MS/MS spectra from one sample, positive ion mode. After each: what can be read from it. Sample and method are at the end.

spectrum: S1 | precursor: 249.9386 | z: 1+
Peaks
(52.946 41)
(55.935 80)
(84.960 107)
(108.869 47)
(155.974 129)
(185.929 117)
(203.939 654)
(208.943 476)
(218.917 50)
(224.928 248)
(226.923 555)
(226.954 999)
Reads as inorganic or metal-containing ion. Confidence 0.80. RT = 594 s

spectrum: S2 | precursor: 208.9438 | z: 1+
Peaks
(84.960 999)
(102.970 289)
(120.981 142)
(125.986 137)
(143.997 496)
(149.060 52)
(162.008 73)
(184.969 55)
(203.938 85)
Reads as inorganic or metal-containing ion. Confidence 0.80. RT = 597 s

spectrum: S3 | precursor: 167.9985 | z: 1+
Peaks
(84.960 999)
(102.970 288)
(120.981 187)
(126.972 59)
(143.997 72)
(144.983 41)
Reads as inorganic or metal-containing ion. Confidence 0.80. RT = 605 s

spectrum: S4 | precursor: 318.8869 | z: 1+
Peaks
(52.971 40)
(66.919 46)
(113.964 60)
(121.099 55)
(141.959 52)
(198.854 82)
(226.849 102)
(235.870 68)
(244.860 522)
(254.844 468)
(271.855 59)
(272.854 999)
Reads as inorganic or metal-containing ion. Confidence 0.80. RT = 609 s

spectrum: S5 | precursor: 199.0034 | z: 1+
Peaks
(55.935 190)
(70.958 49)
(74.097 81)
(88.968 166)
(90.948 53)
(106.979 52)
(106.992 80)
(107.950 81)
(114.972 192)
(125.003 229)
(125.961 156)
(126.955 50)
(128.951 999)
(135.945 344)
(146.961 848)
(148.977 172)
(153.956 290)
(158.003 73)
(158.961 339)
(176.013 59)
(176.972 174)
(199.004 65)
Reads as inorganic or metal-containing ion. Confidence 0.80. RT = 611 s

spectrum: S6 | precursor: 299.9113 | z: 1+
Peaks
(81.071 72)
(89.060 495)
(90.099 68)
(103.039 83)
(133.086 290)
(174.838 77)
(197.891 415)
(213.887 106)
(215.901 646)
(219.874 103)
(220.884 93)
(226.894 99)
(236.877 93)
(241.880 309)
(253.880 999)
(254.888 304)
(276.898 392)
Reads as inorganic or metal-containing ion. Confidence 0.80. RT = 613 s

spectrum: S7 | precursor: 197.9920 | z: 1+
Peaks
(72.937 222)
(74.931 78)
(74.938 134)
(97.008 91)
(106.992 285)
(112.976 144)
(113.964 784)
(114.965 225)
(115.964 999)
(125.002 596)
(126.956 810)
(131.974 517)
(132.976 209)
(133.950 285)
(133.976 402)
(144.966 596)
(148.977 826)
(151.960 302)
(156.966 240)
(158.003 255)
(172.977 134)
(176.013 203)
Reads as inorganic or metal-containing ion. Confidence 0.80. RT = 615 s

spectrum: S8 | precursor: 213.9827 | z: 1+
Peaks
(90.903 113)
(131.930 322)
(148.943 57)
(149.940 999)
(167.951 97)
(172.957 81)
Reads as inorganic or metal-containing ion. Confidence 0.80. RT = 617 s

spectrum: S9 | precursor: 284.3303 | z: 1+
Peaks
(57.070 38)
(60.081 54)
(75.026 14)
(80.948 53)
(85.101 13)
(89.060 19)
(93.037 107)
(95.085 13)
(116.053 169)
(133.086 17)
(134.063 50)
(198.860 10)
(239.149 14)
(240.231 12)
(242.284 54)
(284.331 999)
Best ion formula, uncertain: C19H42N+. RT = 626 s

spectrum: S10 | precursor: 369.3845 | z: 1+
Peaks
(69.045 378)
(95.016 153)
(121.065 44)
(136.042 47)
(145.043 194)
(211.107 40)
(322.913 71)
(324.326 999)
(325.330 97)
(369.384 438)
Best ion formula, uncertain: C23H49N2O+. Confidence 0.79. RT = 628 s.
Possible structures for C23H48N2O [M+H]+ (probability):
38% Stearamidopropyl dimethylamine, CCCCCCCCCCCCCCCCCC(=O)NCCCN(C)C
10% N-[3-(dimethylamino)propyl]-16-methylheptadecanamide, CC(C)CCCCCCCCCCCCCCC(=O)NCCCN(C)C
4% N-[1-(dimethylamino)propan-2-yl]octadecanamide, CCCCCCCCCCCCCCCCCC(=O)NC(C)CN(C)C
48% other
Annotated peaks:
369.384: precursor
324.326: C21H42NO+
69.045: C3H5N2+

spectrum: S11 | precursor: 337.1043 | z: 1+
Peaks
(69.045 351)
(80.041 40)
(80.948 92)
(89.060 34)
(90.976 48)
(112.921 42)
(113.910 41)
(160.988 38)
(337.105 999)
Unknown. RT = 629 s

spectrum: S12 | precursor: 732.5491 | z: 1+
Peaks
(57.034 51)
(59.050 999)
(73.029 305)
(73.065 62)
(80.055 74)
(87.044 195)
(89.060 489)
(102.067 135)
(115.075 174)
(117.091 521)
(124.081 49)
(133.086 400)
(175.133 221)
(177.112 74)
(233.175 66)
Likely PPG (12), CC(O)COC(C)COC(C)COC(C)COC(C)COC(C)COC(C)COC(C)COC(C)COC(C)COC(C)COC(C)CO (C36H74O13, [M+NH4]+). Confidence 0.82. RT = 630 s.
Possible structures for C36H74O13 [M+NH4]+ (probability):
82% PPG (12), CC(O)COC(C)COC(C)COC(C)COC(C)COC(C)COC(C)COC(C)COC(C)COC(C)COC(C)COC(C)CO
18% other
Annotated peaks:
233.175: C12H25O4+
177.112: C8H17O4+
175.133: C9H19O3+
133.086: C6H13O3+
117.091: C6H13O2+
115.075: C6H11O2+
89.060: C4H9O2+ (piece *COC(C)CO)
87.044: C4H7O2+
73.065: C4H9O+
73.029: C3H5O2+
59.050: C3H7O+
57.034: C3H5O+

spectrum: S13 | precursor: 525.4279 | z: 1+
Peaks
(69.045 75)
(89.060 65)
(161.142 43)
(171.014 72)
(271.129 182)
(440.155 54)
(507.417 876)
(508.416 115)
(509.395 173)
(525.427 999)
Mass differences fit H2O to 507.417. Formula candidates: C30H57N2O5+ 0.25. RT = 631 s

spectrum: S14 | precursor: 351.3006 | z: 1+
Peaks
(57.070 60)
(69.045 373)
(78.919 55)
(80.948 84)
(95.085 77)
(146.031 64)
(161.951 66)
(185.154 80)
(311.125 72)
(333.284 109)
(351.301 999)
Best ion formula, uncertain: C21H39N2O2+. Confidence 0.73. RT = 632 s.
Possible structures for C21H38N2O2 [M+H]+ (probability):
14% 2-heptadecyl-1H-imidazole-5-carboxylic acid, CCCCCCCCCCCCCCCCCc1ncc(C(=O)O)[nH]1
86% other
Annotated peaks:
351.301: precursor
185.154: C11H21O2+
95.085: C7H11+
69.045: C3H5N2+
57.070: C4H9+

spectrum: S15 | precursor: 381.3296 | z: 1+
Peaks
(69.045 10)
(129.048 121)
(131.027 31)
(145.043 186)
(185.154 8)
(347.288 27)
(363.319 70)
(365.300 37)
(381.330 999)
Mass differences fit H2O to 363.319. RT = 633 s

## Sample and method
Mass spectrometer: Q Exactive
This injection: run type: blank; method: Kinetex 1.7 um C18
Study: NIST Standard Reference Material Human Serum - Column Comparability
Tags: GNPS, NIST, Serum, Chromatography
